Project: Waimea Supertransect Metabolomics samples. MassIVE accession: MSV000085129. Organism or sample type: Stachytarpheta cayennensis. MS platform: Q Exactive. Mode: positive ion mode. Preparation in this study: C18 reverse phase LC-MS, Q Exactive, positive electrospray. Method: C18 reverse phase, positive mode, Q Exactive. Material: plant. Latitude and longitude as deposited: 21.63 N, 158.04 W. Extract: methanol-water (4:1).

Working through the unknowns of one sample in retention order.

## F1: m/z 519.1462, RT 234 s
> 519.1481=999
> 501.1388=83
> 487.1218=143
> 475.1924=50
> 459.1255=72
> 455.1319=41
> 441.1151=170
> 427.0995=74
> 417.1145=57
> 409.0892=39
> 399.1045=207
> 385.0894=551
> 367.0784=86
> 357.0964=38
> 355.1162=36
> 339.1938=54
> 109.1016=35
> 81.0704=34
Likely formula C23H28O12 ([M+Na]+, ion C23H28NaO12+). Estimated probability 0.83.
Assigned peaks: 519.1481 = C23H28NaO12+ precursor | 501.1388 = C23H26NaO11+ | 487.1218 = C22H24NaO11+ | 459.1255 = C21H24NaO10+ | 455.1319 = C22H24NaO9+ | 441.1151 = C21H22NaO9+ | 427.0995 = C20H20NaO9+ | 399.1045 = C19H20NaO8+ | 385.0894 = C18H18NaO8+ | 367.0784 = C18H16NaO7+ | 355.1162 = C18H20NaO6+ | 109.1016 = C8H13+ | 81.0704 = C6H9+

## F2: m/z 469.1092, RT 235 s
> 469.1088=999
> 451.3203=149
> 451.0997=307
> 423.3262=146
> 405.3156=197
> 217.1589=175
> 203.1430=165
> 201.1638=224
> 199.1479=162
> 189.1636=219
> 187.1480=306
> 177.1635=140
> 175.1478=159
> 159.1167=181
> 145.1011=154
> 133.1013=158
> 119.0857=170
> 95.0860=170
Precursor loses H2O to 451.0997. Candidate ion formulas, none certain: C17H26O13P+ (81% of fragment height); C22H22NaO10+ (77% of fragment height). Under C17H26O13P+: fragments: 451.0997 C17H24O12P+, 217.1589 C15H21O+, 203.1430 C14H19O+, 201.1638 C15H21+, 199.1479 C15H19+, 189.1636 C14H21+, 187.1480 C14H19+, 177.1635 C13H21+, 175.1478 C13H19+, 159.1167 C12H15+, 145.1011 C11H13+, 133.1013 C10H13+, 119.0857 C9H11+, 95.0860 C7H11+. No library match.

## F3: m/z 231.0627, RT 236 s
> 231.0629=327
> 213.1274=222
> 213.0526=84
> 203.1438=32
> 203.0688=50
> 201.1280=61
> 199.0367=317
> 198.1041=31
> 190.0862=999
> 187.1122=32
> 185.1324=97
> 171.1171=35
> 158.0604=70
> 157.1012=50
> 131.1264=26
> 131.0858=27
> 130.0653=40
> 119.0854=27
Ion formula probably C11H12NaO4+. This scan alone may not settle the call. Some main peaks are unassigned, so the spectrum may be mixed.

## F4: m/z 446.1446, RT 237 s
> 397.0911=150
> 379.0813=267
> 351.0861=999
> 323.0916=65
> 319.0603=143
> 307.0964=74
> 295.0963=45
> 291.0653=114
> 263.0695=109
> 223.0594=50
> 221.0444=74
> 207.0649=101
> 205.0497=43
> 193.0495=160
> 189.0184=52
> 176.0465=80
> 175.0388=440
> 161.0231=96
Ion formula probably C22H24NO9+. Estimated probability 0.63.
Assigned peaks: 397.0911 = C21H17O8+ | 379.0813 = C21H15O7+ | 351.0861 = C20H15O6+ | 323.0916 = C19H15O5+ | 319.0603 = C19H11O5+ | 307.0964 = C19H15O4+ | 295.0963 = C18H15O4+ | 221.0444 = C11H9O5+ | 207.0649 = C11H11O4+ | 205.0497 = C11H9O4+ | 193.0495 = C10H9O4+ | 175.0388 = C10H7O3+ | 161.0231 = C9H5O3+
Ranked candidates for C22H20O9 [M+NH4]+: Rutilantinone, CCC1(O)CC(O)c2c(cc3c(c2O)C(=O)c2c(O)ccc(O)c2C3=O)C1C(=O)OC, p=0.14 | not listed, p=0.86

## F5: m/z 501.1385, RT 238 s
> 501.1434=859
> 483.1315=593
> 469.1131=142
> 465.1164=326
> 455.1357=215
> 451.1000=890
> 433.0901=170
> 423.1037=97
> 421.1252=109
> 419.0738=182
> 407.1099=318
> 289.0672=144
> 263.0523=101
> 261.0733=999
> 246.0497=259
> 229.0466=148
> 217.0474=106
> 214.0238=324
Precursor loses CH4O to 469.1131, CH2O2 to 455.1357. No formula scored well. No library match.

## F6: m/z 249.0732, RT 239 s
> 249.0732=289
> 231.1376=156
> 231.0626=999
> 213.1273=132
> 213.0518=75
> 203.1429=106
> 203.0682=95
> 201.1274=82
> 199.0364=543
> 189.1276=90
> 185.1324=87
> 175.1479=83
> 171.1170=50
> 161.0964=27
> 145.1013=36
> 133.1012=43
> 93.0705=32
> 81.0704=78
[M+Na]+ of C11H14O5; best candidate, uncertain: Genipin, COC(=O)C1=COC(O)C2C(CO)=CCC12. Estimated probability 0.58.
Assigned peaks: 249.0732 = C11H14NaO5+ precursor | 231.0626 = C11H12NaO4+ | 203.0682 = C10H12NaO3+ | 81.0704 = C6H9+
Ranked candidates for C11H14O5 [M+Na]+: Genipin, COC(=O)C1=COC(O)C2C(CO)=CCC12, p=0.58 | COC(=O)C1=C2CCC(C)=C2C(O)OC1O, p=0.05 | not listed, p=0.37

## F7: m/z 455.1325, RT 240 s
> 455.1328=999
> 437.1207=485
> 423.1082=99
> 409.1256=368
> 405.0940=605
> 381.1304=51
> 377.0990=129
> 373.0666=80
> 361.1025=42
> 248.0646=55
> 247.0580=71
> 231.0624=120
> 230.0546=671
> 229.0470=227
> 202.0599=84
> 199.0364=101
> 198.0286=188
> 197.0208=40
Ion formula probably C22H24NaO9+. Another ion of the same compound would help confirm this. Estimated probability 0.66.
Assigned peaks: 455.1328 = C22H24NaO9+ precursor | 437.1207 = C22H22NaO8+ | 409.1256 = C21H22NaO7+ | 381.1304 = C20H22NaO6+ | 377.0990 = C20H18NaO6+ | 247.0580 = C11H12NaO5+ | 231.0624 = C11H12NaO4+ | 230.0546 = C11H11NaO4+• | 229.0470 = C11H10NaO4+ | 202.0599 = C10H11NaO3+• | 199.0364 = C10H8NaO3+ | 198.0286 = C10H7NaO3+• | 197.0208 = C10H6NaO3+

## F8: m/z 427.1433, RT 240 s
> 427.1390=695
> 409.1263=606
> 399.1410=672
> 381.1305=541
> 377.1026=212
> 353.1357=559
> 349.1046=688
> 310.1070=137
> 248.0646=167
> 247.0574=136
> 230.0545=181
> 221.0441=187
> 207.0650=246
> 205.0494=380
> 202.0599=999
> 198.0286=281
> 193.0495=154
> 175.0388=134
Reads as metal adduct ion. Estimated probability 0.52.
